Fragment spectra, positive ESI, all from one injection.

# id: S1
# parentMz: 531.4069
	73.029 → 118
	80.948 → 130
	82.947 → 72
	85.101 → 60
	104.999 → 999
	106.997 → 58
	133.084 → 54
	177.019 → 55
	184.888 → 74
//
[M+H]+ of C30H58O5S; probably CCCCCCCCCCCCOC(=O)CCSCCC(=O)OCCCCCCC(O)CCCCC or a near isomer. A better scan would help confirm this. Retention time: 9.9 min.
Structure candidates for C30H58O5S [M+H]+, most likely first: Didodecyl 3,3'-sulphinylbispropionate, CCCCCCCCCCCCOC(=O)CC[S+]([O-])CCC(=O)OCCCCCCCCCCCC (30%); CCCCCCCCCCCCOC(=O)CCSCCC(=O)OCCCCCCC(O)CCCCC (6%); none of these (64%)
Peaks: 85.101 C6H13+; 104.999 C3H5O2S+; 106.997 C2H3O5+

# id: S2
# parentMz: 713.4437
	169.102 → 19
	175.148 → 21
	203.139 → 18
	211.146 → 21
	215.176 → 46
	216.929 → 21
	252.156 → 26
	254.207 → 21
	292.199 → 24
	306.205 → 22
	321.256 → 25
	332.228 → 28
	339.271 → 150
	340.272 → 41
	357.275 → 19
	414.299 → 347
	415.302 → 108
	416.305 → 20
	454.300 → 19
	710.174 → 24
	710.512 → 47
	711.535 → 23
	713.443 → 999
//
Best ion formula, uncertain: C36H66NaO12+. This ion alone may not settle the call. Retention time: 9.9 min.

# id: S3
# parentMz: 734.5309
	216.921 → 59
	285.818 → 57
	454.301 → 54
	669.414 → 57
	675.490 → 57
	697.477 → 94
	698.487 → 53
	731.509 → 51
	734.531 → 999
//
Best ion formula, uncertain: C44H73NNaO6+. A better scan would help confirm this. Retention time: 10.0 min.

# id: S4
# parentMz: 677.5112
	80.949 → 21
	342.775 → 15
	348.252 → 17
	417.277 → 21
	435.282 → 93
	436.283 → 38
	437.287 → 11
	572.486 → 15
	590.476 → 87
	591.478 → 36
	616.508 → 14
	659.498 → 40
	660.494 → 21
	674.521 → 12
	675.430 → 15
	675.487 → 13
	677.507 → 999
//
Composition C42H70NaO5+; not identified further. This ion alone may not settle the call. Retention time: 10.0 min.

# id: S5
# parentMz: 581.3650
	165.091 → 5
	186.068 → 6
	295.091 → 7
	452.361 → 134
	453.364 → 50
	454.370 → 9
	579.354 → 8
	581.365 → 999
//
Best ion formula, uncertain: C32H53O9+. A better scan would help confirm this. Retention time: 10.3 min.

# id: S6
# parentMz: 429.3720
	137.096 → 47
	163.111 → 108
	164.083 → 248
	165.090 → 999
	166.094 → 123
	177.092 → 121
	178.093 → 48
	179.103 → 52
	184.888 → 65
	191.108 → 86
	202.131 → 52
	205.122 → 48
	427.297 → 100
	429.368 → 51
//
Likely formula C29H48O2 ([M+H]+, ion C29H49O2+). Class: Prenol lipids. Retention time: 10.3 min.
Structure candidates for C29H48O2 [M+H]+, most likely first: C=C(C)CCCC(C)CCCC(C)CCCC1(C)CCc2c(C)c(O)c(C)c(C)c2O1 (30%); C=C(C)C(CCC(C)CCCC(C)C)CCC1(C)CCc2c(C)c(O)c(C)c(C)c2O1 (3%); none of these (67%)
Peaks: 137.096 C9H13O+; 163.111 C11H15O+; 164.083 C10H12O2+•; 165.090 C10H13O2+; 205.122 C13H17O2+; 429.368 C29H49O2+ (precursor)

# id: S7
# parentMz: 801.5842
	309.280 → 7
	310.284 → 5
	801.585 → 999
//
Best ion formula, uncertain: C46H82NaO9+. This ion alone may not settle the call. Retention time: 10.4 min.

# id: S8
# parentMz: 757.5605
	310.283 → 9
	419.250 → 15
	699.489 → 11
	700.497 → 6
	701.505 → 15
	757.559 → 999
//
Best ion formula, uncertain: C44H78NaO8+. This ion alone may not settle the call. Retention time: 10.5 min.

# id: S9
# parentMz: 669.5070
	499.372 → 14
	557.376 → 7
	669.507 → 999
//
Likely inorganic or metal-containing ion. A better scan would help confirm this. Retention time: 10.6 min.

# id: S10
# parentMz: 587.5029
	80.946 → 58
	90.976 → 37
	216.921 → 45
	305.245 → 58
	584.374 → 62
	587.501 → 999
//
Likely inorganic or metal-containing ion. A better scan would help confirm this. Retention time: 10.6 min.

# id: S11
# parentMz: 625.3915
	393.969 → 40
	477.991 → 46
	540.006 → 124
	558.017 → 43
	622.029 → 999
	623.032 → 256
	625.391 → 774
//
Composition C32H58NaO10+; not identified further. This ion alone may not settle the call. Some main peaks are unassigned, so the spectrum may be mixed. Retention time: 10.7 min.

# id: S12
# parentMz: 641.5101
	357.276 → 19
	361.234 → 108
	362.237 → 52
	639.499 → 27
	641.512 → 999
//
Best ion formula, uncertain: C41H69O5+. A better scan would help confirm this. Retention time: 11.0 min.

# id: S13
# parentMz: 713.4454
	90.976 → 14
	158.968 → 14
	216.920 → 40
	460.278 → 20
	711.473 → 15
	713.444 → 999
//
Best ion formula, uncertain: C36H66NaO12+. This ion alone may not settle the call. Retention time: 11.0 min.

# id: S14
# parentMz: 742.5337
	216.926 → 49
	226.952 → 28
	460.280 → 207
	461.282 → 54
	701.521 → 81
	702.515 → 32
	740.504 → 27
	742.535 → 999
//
Best ion formula, uncertain: C39H78NNaO8P+. A better scan would help confirm this. Retention time: 11.0 min.

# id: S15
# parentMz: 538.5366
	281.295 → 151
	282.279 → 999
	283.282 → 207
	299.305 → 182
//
Best ion formula, uncertain: C34H69N2O2+. What was isolated is the M+1 isotope of that ion. Retention time: 11.3 min.

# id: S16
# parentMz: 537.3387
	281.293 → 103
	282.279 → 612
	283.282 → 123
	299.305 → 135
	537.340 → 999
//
Best ion formula, uncertain: C28H50NaO8+. This ion alone may not settle the call. Retention time: 11.4 min.

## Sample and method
Organism: Homo sapiens
Acquired on: maXis
Preparation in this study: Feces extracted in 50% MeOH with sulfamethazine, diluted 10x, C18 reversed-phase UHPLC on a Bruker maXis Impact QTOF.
Extract: 50% methanol
Treatment: with buffer
Clinical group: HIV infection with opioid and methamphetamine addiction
Method: C18 RP-UHPLC, Bruker maXis Impact
Material: feces
Data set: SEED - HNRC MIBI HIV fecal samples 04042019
